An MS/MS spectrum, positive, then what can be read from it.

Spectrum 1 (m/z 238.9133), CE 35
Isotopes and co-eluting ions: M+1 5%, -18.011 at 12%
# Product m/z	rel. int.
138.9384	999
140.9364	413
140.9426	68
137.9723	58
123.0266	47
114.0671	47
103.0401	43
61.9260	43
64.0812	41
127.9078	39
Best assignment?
Likely inorganic or metal-containing ion. This scan alone may not settle the call. Retention 393 s.

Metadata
Sample origin: Homo sapiens
Acquired on: Thermo Orbitrap Fusion Lumos Tribrid
Material: pre-infusion CD19 CAR-T cells
Method: HILIC positive mode
Clinical group: leukemia
Run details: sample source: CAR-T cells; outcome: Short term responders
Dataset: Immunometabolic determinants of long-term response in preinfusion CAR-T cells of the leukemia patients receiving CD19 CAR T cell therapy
